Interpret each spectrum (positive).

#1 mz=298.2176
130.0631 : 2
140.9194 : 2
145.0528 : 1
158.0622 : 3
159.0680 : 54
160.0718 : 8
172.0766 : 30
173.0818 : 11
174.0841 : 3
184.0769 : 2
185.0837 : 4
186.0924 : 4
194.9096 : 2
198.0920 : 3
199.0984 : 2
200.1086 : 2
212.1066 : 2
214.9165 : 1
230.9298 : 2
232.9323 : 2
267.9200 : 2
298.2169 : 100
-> [M+H]+ of C20H27NO; a weak lead is CCCCCCCCC=CCc1cc(=O)c2ccccc2[nH]1 or something close to it. Class: Quinolines and derivatives. Eluted at 39.9 min.
Ranked candidates for C20H27NO [M+H]+: CCCCCCCCC=CCc1cc(=O)c2ccccc2[nH]1, p=0.52; 2-[(E)-dec-1-enyl]-1-methylquinolin-4-one, CCCCCCCCC=Cc1cc(=O)c2ccccc2n1C, p=0.06; 2-octyl-1-prop-1-enylquinolin-4-one, CC=Cn1c(CCCCCCCC)cc(=O)c2ccccc21, p=0.04; none of these, p=0.38
Fragment ions: 172.0766: C11H10NO+; 186.0924: C12H12NO+; 198.0920: C13H12NO+; 200.1086: C13H14NO+ (loss of C7H14); 298.2169: C20H28NO+ precursor

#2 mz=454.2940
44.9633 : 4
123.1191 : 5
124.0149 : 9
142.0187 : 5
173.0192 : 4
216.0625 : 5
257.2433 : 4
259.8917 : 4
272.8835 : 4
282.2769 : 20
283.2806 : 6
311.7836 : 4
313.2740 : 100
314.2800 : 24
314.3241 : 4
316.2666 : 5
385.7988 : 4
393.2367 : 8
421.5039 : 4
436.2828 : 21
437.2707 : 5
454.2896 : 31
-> A weak lead: LPE 16:0, C21H44NO7P, [M+H]+. Eluted at 41.2 min.
Fragment ions: 124.0149: C2H7NO3P+; 173.0192: C3H10O6P+; 216.0625: C5H15NO6P+; 282.2769: C18H36NO+; 313.2740: C19H37O3+; 393.2367: C19H38O6P+ (loss of C2H7NO); 436.2828: C21H43NO6P+ (loss of H2O); 437.2707: C21H42O7P+ (loss of NH3); 454.2896: C21H45NO7P+ precursor

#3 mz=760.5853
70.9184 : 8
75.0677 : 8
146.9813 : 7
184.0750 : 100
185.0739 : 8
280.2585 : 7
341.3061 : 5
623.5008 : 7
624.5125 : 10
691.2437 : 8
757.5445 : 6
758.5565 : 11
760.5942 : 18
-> C42H83NO8P+; most likely C42H82NO8P as [M+H]+. No structure assigned. Eluted at 41.3 min.
Fragment ions: 341.3061: C21H41O3+; 624.5125: C37H71NO4P+; 760.5942: C42H83NO8P+ precursor

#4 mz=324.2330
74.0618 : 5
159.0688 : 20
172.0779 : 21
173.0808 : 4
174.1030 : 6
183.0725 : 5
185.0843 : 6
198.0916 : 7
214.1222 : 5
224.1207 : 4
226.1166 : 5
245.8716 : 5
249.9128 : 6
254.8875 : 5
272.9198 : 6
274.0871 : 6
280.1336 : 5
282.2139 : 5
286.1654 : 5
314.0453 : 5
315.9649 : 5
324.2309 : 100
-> Best ion formula, uncertain: C22H30NO+. Eluted at 41.5 min.
Fragment ions: 74.0618: C3H8NO+; 172.0779: C11H10NO+; 198.0916: C13H12NO+; 214.1222: C14H16NO+; 324.2309: C22H30NO+ precursor

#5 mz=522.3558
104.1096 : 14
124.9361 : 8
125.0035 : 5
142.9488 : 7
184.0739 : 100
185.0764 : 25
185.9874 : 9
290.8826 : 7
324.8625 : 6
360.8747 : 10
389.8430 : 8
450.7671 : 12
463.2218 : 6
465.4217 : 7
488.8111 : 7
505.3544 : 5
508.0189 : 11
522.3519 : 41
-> Best ion formula, uncertain: C26H53NO7P+. This scan alone may not settle the call. Eluted at 41.8 min.

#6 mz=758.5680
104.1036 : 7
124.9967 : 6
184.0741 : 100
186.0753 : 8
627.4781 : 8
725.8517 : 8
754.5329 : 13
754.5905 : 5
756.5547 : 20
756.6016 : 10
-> C42H81NO8P+; most likely C42H80NO8P as [M+H]+. No structure assigned. Class: Glycerophospholipids. Eluted at 41.9 min.
Fragment ions: 186.0753: C8H12NO4+

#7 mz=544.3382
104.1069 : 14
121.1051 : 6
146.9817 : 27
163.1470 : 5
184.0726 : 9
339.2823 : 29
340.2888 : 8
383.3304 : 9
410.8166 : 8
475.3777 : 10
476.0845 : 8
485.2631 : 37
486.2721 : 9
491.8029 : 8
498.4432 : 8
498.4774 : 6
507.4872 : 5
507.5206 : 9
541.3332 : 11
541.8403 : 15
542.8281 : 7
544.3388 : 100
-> A weak lead: LPC 20:4, C28H50NO7P, [M+H]+. Eluted at 42.0 min.

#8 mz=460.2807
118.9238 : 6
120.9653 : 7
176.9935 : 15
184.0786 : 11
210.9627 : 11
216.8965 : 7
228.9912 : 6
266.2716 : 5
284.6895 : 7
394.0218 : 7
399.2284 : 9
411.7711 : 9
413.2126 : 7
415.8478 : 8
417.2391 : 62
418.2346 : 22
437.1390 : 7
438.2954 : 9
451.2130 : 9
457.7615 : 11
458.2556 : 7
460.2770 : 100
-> Likely the lipid LPE O-16:1 (C21H44NO6P, [M+Na]+). Eluted at 42.6 min.

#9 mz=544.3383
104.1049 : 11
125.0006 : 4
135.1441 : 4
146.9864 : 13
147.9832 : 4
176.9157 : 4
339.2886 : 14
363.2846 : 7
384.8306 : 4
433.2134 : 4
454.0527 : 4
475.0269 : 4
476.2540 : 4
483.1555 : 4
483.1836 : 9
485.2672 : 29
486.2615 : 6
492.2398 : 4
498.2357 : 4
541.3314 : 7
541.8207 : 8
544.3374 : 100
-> A weak lead: LPC 20:4, C28H50NO7P, [M+H]+. Eluted at 42.6 min.

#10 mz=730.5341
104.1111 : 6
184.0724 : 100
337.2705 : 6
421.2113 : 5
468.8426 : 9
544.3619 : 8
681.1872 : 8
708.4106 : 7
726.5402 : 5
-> C40H77NO8P+; most likely C40H76NO8P as [M+H]+. No structure assigned. Eluted at 42.7 min.
Fragment ions: 184.0724: C5H15NO4P+; 337.2705: C21H37O3+

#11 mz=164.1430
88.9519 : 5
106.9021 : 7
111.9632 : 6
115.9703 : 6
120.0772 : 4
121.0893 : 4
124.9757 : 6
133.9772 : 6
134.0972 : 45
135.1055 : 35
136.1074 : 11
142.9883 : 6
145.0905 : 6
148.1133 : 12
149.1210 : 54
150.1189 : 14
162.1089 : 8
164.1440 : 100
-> C11H18N+; most likely C11H17N as [M+H]+. No structure assigned. This scan alone may not settle the call. Eluted at 42.8 min.
Ranked candidates: ethyl-dimethyl-(3-methylphenyl)azanium, CC[N+](C)(C)c1cccc(C)c1 as [M]+, p=0.11; 2-butan-2-yl-4,5-dimethylpyridine, CCC(C)c1cc(C)c(C)cn1 as [M+H]+, p=0.03; none of these, p=0.86
Fragment ions: 134.0972: C9H12N+ (loss of C2H6); 148.1133: C10H14N+ (loss of CH4); 164.1440: C11H18N+ precursor

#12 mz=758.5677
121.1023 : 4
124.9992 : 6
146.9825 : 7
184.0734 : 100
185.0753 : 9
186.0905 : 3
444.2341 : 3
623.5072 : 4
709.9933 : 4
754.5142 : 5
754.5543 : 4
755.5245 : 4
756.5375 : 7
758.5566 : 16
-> Likely the lipid PC 34:2 (C42H80NO8P, [M+H]+). This scan alone may not settle the call. Eluted at 43.0 min.
Fragment ions: 124.9992: C2H6O4P+; 146.9825: C4H4O4P+; 184.0734: C5H15NO4P+

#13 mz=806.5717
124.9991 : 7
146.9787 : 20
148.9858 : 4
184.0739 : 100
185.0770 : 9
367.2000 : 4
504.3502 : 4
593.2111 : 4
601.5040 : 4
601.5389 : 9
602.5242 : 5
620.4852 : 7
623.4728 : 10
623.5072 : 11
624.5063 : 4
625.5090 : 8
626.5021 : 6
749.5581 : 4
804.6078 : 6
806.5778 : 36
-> C46H81NO8P+; most likely C46H80NO8P as [M+H]+. No structure assigned. Class: Glycerophospholipids. Eluted at 43.2 min.
Fragment ions: 124.9991: C2H6O4P+; 806.5778: C46H81NO8P+ precursor

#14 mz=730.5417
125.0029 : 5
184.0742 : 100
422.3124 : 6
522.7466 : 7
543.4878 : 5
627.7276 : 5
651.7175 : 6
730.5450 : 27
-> Likely the lipid PC 32:2 (C40H76NO8P, [M+H]+). Eluted at 43.3 min.
Fragment ions: 543.4878: C33H68O3P+; 730.5450: C40H77NO8P+ precursor

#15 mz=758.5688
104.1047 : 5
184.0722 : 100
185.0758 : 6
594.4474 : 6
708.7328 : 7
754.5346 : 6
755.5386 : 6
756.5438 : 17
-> A weak lead: PC 34:2, C42H80NO8P, [M+H]+. Eluted at 43.5 min.
Fragment ions: 184.0722: C5H15NO4P+; 594.4474: C31H65NO7P+

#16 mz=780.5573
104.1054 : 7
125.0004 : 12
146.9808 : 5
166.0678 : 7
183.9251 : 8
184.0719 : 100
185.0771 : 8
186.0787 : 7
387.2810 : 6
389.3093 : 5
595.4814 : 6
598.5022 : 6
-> C44H79NO8P+; most likely C44H78NO8P as [M+H]+. No structure assigned. Class: Glycerophospholipids. Eluted at 43.7 min.
Fragment ions: 104.1054: C5H14NO+; 125.0004: C2H6O4P+; 184.0719: C5H15NO4P+

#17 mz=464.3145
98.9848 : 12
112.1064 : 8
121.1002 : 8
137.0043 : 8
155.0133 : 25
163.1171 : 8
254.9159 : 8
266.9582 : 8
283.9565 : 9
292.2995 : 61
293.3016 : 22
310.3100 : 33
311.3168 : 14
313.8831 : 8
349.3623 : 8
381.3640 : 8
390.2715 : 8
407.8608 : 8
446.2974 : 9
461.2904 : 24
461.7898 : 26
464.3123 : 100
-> Composition C23H47NO6P+; not identified further. Eluted at 43.8 min.

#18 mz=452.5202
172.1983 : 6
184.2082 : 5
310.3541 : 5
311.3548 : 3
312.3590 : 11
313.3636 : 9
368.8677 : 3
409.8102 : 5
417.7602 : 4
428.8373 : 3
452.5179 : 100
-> C31H66N+; most likely C31H66N as [M]+. No structure assigned. Eluted at 43.9 min.

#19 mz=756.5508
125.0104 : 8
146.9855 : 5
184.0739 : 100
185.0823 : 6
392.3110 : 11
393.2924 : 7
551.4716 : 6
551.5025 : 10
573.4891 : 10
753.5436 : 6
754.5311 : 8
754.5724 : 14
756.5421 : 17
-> C42H79NO8P+; most likely C42H78NO8P as [M+H]+. No structure assigned. Eluted at 44.2 min.
Fragment ions: 146.9855: C4H4O4P+; 185.0823: C9H13O4+; 551.4716: C34H63O5+; 551.5025: C35H67O4+; 573.4891: C37H65O4+

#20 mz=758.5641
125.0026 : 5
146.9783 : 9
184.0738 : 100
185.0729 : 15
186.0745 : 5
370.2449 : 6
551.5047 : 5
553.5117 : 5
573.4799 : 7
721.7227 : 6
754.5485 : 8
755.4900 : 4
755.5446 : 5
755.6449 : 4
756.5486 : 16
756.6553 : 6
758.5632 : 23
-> C42H81NO8P+; most likely C42H80NO8P as [M+H]+. No structure assigned. This scan alone may not settle the call. Eluted at 44.6 min.
Fragment ions: 551.5047: C35H67O4+; 758.5632: C42H81NO8P+ precursor

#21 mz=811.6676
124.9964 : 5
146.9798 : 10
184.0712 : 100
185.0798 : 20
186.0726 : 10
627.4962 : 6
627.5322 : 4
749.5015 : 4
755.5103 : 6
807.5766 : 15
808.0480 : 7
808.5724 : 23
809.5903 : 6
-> Composition C47H92N2O6P+; not identified further. Eluted at 44.7 min.

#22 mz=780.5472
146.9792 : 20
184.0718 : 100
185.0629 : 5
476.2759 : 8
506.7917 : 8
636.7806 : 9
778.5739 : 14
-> Likely the lipid PC 36:5 (C44H78NO8P, [M+H]+). Eluted at 44.8 min.
Fragment ions: 184.0718: C5H15NO4P+; 476.2759: C23H43NO7P+

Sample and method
Source: Homo sapiens
Mass spectrometer: maXis
Study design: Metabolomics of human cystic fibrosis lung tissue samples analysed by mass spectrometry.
Method: maXis instrument
Clinical group: cystic fibrosis
Material: lung tissue
Title: CysticFibrosis LungTissue
Repository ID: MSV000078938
